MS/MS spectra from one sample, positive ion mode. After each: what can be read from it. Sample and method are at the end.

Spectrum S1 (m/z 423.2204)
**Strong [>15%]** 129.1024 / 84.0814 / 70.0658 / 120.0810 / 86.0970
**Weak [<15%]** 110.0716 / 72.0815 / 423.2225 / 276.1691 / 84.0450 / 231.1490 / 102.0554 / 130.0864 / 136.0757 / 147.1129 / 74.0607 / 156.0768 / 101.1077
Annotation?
Best ion formula, uncertain: C18H32N4NaO6+. Another ion of the same compound would help confirm this. tR 7.5 min.
Peak formulas, by exact mass: 70.0658 C4H8N+ | 72.0815 C4H10N+ | 84.0450 C4H6NO+ | 84.0814 C5H10N+ | 86.0970 C5H12N+ | 110.0716 C5H8N3+ | 120.0810 C8H10N+ | 129.1024 C6H13N2O+ | 276.1691 C13H23N3NaO2+ (C5H9NO4 lost) | 423.2225 C18H32N4NaO6+ precursor

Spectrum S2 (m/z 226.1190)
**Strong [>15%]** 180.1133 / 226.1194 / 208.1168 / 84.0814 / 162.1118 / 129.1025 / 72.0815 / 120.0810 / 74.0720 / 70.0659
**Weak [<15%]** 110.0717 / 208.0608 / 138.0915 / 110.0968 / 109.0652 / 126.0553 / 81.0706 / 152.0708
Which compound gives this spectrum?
C10H16N3O3+; most likely C10H15N3O3 as [M+H]+. No structure assigned. tR 7.4 min.
Peak formulas, by exact mass: 70.0659 C4H8N+ (C6H8N2O3 lost) | 72.0815 C4H10N+ (C6H6N2O3 lost) | 81.0706 C6H9+ (C4H7N3O3 lost) | 84.0814 C5H10N+ (C5H6N2O3 lost) | 109.0652 C7H9O+ (C3H7N3O2 lost) | 110.0717 C5H8N3+ (C5H8O3 lost) | 110.0968 C7H12N+ (C3H4N2O3 lost) | 120.0810 C8H10N+ (C2H6N2O3 lost) | 126.0553 C6H8NO2+ (C4H8N2O lost) | 129.1025 C6H13N2O+ (C4H3NO2 lost) | 138.0915 C8H12NO+ (C2H4N2O2 lost) | 152.0708 C8H10NO2+ (C2H6N2O lost) | 180.1133 C9H14N3O+ (CH2O2 lost) | 226.1194 C10H16N3O3+ precursor

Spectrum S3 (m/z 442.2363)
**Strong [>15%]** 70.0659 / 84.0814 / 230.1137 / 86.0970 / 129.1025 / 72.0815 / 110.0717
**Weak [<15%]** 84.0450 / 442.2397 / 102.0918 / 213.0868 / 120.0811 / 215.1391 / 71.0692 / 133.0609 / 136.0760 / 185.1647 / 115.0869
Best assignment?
Small ions: 129.1025 C6H13N2O+, 110.0717 C5H8N3+, 102.0918 C5H12NO+, 86.0970 C5H12N+, 84.0814 C5H10N+, 84.0450 C4H6NO+, 72.0815 C4H10N+, 70.0659 C4H8N+. Candidate ion formulas, none certain: C21H36N3O5S+ 0.15. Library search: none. tR 7.5 min.

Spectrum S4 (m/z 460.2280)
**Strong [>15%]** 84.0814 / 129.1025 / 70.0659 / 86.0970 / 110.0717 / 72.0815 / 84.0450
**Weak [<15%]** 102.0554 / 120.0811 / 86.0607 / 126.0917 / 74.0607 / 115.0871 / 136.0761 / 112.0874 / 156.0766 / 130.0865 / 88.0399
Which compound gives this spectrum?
Small ions: 156.0766 C6H10N3O2+, 136.0761 C8H10NO+, 130.0865 C6H12NO2+, 129.1025 C6H13N2O+, 126.0917 C7H12NO+, 120.0811 C8H10N+, 115.0871 C5H11N2O+, 112.0874 C5H10N3+, 110.0717 C5H8N3+, 102.0554 C4H8NO2+, 86.0970 C5H12N+, 86.0607 C4H8NO+, 84.0814 C5H10N+, 84.0450 C4H6NO+, 74.0607 C3H8NO+, 72.0815 C4H10N+, 70.0659 C4H8N+. Candidate ion formulas, none certain: C20H34N3O9+ 0.14. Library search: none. tR 7.4 min.

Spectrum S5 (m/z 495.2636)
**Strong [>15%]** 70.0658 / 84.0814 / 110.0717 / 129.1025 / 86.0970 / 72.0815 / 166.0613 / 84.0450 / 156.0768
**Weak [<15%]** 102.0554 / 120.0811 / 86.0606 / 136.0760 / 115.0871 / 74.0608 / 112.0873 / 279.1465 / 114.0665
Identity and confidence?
Small ions: 156.0768 C6H10N3O2+, 136.0760 C8H10NO+, 129.1025 C6H13N2O+, 120.0811 C8H10N+, 115.0871 C5H11N2O+, 114.0665 C4H8N3O+, 112.0873 C5H10N3+, 110.0717 C5H8N3+, 102.0554 C4H8NO2+, 86.0970 C5H12N+, 86.0606 C4H8NO+, 84.0814 C5H10N+, 84.0450 C4H6NO+, 74.0608 C3H8NO+, 72.0815 C4H10N+, 70.0658 C4H8N+. Candidate ion formulas, none certain: C24H39N4O5S+ 0.17. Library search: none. tR 7.5 min.

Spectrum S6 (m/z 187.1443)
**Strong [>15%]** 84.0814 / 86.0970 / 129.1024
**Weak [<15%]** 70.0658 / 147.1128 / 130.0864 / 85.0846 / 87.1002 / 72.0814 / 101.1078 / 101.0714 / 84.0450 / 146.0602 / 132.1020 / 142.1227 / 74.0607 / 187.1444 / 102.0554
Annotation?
C9H19N2O2+; most likely C9H18N2O2 as [M+H]+. No structure assigned. tR 7.6 min.
Peak formulas, by exact mass: 70.0658 C4H8N+ (C5H11NO2 lost) | 84.0814 C5H10N+ (C4H9NO2 lost) | 86.0970 C5H12N+ (C4H7NO2 lost) | 129.1024 C6H13N2O+ (C3H6O lost) | 130.0864 C6H12NO2+ (C3H7N lost) | 147.1128 C6H15N2O2+ (C3H4 lost) | 187.1444 C9H19N2O2+ precursor

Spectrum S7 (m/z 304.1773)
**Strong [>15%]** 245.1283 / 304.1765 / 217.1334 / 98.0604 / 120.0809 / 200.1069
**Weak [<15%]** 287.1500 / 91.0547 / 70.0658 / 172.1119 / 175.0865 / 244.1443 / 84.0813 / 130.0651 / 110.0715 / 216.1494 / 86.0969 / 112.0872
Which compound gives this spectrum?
[M+H]+ of C15H21N5O2; probably N=C(N)NCCCC1NC(=O)C(Cc2ccccc2)NC1=O or a near isomer. tR 7.4 min.
Peak formulas, by exact mass: 70.0658 C4H8N+ | 84.0813 C5H10N+ | 91.0547 C7H7+ | 98.0604 C5H8NO+ | 120.0809 C8H10N+ (C7H12N4O2 lost) | 172.1119 C12H14N+ (C3H8N4O2 lost) | 175.0865 C10H11N2O+ (C5H11N3O lost) | 200.1069 C13H14NO+ (C2H8N4O lost) | 217.1334 C13H17N2O+ (C2H5N3O lost) | 244.1443 C14H18N3O+ (CH4N2O lost) | 245.1283 C14H17N2O2+ (CH5N3 lost) | 287.1500 C15H19N4O2+ (NH3 lost) | 304.1765 C15H22N5O2+ precursor
Chance of each structure for C15H21N5O2 [M+H]+: N=C(N)NCCCC1NC(=O)C(Cc2ccccc2)NC1=O: 75% | something else: 25%

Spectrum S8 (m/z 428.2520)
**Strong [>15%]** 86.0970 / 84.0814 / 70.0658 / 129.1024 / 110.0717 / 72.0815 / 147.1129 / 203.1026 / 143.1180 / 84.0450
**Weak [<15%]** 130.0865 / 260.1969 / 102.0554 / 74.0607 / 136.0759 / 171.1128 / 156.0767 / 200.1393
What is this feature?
Small ions: 147.1129 C6H15N2O2+, 143.1180 C7H15N2O+, 136.0759 C8H10NO+, 130.0865 C6H12NO2+, 129.1024 C6H13N2O+, 110.0717 C5H8N3+, 102.0554 C4H8NO2+, 86.0970 C5H12N+, 84.0814 C5H10N+, 84.0450 C4H6NO+, 74.0607 C3H8NO+, 72.0815 C4H10N+, 70.0658 C4H8N+. Candidate ion formulas, none certain: C22H35N3NaO4+ 0.09. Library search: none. tR 7.4 min.

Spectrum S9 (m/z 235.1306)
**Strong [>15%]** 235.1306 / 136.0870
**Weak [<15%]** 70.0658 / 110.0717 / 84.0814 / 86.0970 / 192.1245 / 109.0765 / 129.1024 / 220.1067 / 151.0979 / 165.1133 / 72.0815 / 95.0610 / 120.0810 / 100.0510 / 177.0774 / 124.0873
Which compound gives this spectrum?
Best ion formula, uncertain: C10H15N6O+. tR 7.4 min.
Peak formulas, by exact mass: 70.0658 C4H8N+ (C6H7N5O lost) | 72.0815 C4H10N+ (C6H5N5O lost) | 84.0814 C5H10N+ (C5H5N5O lost) | 86.0970 C5H12N+ (C5H3N5O lost) | 95.0610 C5H7N2+ (C5H8N4O lost) | 100.0510 C3H6N3O+ (C7H9N3 lost) | 109.0765 C6H9N2+ (C4H6N4O lost) | 110.0717 C5H8N3+ (C5H7N3O lost) | 124.0873 C6H10N3+ (C4H5N3O lost) | 129.1024 C6H13N2O+ (C4H2N4 lost) | 136.0870 C7H10N3+ (C3H5N3O lost) | 151.0979 C7H11N4+ (C3H4N2O lost) | 165.1133 C8H13N4+ (C2H2N2O lost) | 177.0774 C8H9N4O+ (C2H6N2 lost) | 192.1245 C9H14N5+ (HNCO lost) | 220.1067 C9H12N6O+• | 235.1306 C10H15N6O+ precursor

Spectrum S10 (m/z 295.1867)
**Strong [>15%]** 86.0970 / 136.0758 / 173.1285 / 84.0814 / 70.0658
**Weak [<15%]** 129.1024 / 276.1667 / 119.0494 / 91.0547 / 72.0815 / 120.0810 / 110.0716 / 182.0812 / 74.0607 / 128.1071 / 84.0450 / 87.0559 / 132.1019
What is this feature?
Small ions: 173.1285 C8H17N2O2+, 129.1024 C6H13N2O+, 128.1071 C7H14NO+, 110.0716 C5H8N3+, 91.0547 C7H7+, 86.0970 C5H12N+, 84.0814 C5H10N+, 74.0607 C3H8NO+, 72.0815 C4H10N+, 70.0658 C4H8N+. Candidate ion formulas, none certain: C12H27N2O6+ 0.24. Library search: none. tR 7.6 min.

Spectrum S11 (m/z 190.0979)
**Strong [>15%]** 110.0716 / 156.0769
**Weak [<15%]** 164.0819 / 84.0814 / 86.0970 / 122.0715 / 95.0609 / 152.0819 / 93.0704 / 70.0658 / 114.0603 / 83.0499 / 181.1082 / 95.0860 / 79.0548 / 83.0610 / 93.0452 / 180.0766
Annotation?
Small ions: 122.0715 C6H8N3+, 110.0716 C5H8N3+, 95.0860 C7H11+, 95.0609 C5H7N2+, 93.0704 C7H9+, 93.0452 C5H5N2+, 86.0970 C5H12N+, 84.0814 C5H10N+, 83.0610 C4H7N2+, 83.0499 C5H7O+, 79.0548 C6H7+, 70.0658 C4H8N+. No confident formula. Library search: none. tR 7.5 min.

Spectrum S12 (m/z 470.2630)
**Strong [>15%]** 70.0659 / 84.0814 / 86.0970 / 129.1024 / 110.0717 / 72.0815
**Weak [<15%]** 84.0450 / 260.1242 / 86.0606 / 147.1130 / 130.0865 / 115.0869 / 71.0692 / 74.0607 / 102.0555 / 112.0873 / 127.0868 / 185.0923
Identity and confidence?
C21H36N5O7+; most likely C21H35N5O7 as [M+H]+. No structure assigned. tR 7.4 min.
Peak formulas, by exact mass: 70.0659 C4H8N+ | 72.0815 C4H10N+ | 74.0607 C3H8NO+ | 84.0450 C4H6NO+ | 84.0814 C5H10N+ | 86.0606 C4H8NO+ | 86.0970 C5H12N+ | 102.0555 C4H8NO2+ | 110.0717 C5H8N3+ | 112.0873 C5H10N3+ | 115.0869 C5H11N2O+ | 127.0868 C6H11N2O+ | 129.1024 C6H13N2O+ | 130.0865 C6H12NO2+ | 147.1130 C6H15N2O2+ | 185.0923 C8H13N2O3+ | 260.1242 C10H18N3O5+

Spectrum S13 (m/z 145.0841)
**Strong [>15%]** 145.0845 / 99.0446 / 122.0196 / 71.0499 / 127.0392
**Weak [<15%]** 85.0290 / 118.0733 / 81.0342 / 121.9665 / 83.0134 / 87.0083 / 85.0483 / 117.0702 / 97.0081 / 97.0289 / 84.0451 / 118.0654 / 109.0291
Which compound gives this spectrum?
Mass differences fit HCN to 118.0733. Small ions: 99.0446 C5H7O2+, 85.0290 C4H5O2+, 71.0499 C4H7O+. No confident formula. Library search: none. tR 7.6 min.

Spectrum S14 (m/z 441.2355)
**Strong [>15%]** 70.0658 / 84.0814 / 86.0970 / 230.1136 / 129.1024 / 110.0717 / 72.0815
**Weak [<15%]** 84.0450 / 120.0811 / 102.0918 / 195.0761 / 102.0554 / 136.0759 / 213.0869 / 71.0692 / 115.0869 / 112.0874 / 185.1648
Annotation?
C20H33N4O7+; most likely C20H32N4O7 as [M+H]+. No structure assigned. This scan alone may not settle the call. tR 7.5 min.
Peak formulas, by exact mass: 70.0658 C4H8N+ | 72.0815 C4H10N+ | 84.0450 C4H6NO+ | 84.0814 C5H10N+ | 86.0970 C5H12N+ | 102.0554 C4H8NO2+ | 102.0918 C5H12NO+ | 110.0717 C5H8N3+ | 112.0874 C5H10N3+ | 115.0869 C5H11N2O+ | 120.0811 C8H10N+ | 129.1024 C6H13N2O+ | 136.0759 C8H10NO+ | 185.1648 C10H21N2O+ | 195.0761 C9H11N2O3+ | 213.0869 C9H13N2O4+ | 230.1136 C9H16N3O4+

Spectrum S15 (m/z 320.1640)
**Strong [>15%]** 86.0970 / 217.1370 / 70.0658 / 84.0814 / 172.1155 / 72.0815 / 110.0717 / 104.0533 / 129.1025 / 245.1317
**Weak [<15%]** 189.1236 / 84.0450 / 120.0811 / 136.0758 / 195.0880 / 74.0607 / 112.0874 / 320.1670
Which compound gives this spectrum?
Mass differences fit C2H5NO2 to 245.1317. Small ions: 136.0758 C8H10NO+, 129.1025 C6H13N2O+, 120.0811 C8H10N+, 112.0874 C5H10N3+, 110.0717 C5H8N3+, 86.0970 C5H12N+, 84.0814 C5H10N+, 84.0450 C4H6NO+, 74.0607 C3H8NO+, 72.0815 C4H10N+, 70.0658 C4H8N+. Candidate ion formulas, none certain: C13H26N3O4S+ 0.46. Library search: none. tR 7.4 min.

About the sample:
Mass spectrometer: Q Exactive
Sample: extract: PBS; medium: SY; run type: medium control
Study: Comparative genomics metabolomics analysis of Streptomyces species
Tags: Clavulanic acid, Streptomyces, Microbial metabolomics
